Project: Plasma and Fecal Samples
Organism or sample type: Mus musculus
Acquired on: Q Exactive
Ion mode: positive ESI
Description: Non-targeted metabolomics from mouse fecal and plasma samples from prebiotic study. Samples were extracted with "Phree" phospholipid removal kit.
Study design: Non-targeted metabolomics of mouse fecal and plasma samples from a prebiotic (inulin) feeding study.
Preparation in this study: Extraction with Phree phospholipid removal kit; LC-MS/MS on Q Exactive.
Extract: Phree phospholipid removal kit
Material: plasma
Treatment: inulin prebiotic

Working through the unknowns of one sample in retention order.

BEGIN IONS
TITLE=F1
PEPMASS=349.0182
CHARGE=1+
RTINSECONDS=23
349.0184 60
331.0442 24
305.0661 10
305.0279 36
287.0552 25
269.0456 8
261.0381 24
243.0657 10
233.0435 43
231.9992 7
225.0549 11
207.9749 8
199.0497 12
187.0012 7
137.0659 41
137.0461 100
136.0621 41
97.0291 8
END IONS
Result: Neutral losses: CO2 to 305.0279. Fragments with one fitting formula: 137.0461 C5H5N4O+, 136.0621 C5H6N5+, 97.0291 C5H5O2+. No formula scored well. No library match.

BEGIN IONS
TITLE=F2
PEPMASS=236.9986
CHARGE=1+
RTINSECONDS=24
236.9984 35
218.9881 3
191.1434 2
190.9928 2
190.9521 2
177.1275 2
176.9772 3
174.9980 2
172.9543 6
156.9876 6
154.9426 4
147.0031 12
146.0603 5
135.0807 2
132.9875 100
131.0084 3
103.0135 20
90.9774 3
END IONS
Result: Reads as inorganic or metal-containing ion. This scan alone may not settle the call.

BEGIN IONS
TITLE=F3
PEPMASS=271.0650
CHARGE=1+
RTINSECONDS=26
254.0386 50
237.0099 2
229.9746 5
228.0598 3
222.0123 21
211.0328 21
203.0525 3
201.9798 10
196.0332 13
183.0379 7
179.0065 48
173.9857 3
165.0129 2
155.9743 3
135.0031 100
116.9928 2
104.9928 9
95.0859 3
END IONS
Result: Neutral losses: NH3 to 254.0386, C2H5NO2 to 196.0332. No formula scored well. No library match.

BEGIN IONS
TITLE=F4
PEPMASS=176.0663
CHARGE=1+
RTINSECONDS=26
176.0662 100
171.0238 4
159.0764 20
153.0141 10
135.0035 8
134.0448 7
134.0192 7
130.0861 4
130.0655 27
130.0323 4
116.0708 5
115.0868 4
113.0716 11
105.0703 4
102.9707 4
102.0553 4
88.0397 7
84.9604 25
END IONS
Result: Best ion formula, uncertain: C5H10N3O4+. The call may need more than this one scan.

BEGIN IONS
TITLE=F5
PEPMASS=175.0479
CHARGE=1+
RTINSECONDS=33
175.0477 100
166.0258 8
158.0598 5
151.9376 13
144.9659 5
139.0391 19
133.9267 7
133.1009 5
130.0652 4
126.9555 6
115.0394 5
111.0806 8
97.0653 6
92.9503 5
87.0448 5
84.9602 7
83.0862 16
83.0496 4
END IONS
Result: The ion is C7H8N2NaO2+. This ion alone may not settle the call.

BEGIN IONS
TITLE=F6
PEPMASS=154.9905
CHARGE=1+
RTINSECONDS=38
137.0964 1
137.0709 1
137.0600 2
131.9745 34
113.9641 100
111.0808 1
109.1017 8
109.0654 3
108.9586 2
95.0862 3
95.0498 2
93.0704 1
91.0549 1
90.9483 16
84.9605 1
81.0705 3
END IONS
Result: Reads as iron adduct ion (FeC4H7N2O+).

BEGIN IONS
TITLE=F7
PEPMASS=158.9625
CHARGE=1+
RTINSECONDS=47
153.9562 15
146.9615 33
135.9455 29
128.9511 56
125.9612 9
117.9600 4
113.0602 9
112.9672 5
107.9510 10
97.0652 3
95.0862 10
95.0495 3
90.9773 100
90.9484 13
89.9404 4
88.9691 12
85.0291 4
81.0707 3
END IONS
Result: Reads as inorganic or metal-containing ion.

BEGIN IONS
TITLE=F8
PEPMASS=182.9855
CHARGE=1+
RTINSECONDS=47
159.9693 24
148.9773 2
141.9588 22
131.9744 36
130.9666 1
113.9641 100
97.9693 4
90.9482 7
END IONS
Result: Reads as inorganic or metal-containing ion.

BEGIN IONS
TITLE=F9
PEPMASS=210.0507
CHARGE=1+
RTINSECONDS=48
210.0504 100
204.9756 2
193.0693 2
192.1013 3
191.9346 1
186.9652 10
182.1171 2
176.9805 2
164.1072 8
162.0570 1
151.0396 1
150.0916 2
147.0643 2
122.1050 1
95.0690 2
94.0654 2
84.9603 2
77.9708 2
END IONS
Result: No formula scored well. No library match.

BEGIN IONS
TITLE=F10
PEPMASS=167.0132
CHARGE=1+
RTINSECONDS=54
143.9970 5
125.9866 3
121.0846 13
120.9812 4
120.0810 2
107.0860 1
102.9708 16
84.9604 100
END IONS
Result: Reads as inorganic or metal-containing ion.

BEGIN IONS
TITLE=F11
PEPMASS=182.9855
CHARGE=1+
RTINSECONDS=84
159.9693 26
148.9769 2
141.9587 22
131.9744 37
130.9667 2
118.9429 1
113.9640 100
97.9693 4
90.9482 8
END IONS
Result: Reads as inorganic or metal-containing ion.

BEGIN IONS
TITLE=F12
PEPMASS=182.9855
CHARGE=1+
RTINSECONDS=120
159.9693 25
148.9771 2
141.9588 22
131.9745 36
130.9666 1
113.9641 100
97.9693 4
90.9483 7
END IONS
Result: Reads as inorganic or metal-containing ion.

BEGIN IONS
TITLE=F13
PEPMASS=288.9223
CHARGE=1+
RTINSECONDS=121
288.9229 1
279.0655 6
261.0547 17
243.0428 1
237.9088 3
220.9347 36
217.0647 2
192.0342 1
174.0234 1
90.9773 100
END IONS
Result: Reads as inorganic or metal-containing ion.

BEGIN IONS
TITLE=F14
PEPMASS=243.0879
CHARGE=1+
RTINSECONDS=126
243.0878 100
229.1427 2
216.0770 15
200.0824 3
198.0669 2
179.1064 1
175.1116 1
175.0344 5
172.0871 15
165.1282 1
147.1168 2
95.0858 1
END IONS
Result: [M+H]+ of C12H10N4O2, probably lumichrome, Cc1cc2nc3[nH]c(=O)[nH]c(=O)c3nc2cc1C. Likely class: Pteridines and derivatives.
Possible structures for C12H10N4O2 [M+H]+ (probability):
lumichrome, Cc1cc2nc3[nH]c(=O)[nH]c(=O)c3nc2cc1C 0.75
something else 0.25
Fragment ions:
243.0878 = C12H11N4O2+ (precursor)
216.0770 = C11H10N3O2+
200.0824 = C11H10N3O+
198.0669 = C11H8N3O+
172.0871 = C10H10N3+

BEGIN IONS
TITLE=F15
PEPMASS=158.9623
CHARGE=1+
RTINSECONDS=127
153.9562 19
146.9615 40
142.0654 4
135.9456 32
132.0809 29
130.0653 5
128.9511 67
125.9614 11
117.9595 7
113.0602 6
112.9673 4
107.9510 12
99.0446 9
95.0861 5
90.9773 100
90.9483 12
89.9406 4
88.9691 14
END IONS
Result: Reads as inorganic or metal-containing ion.
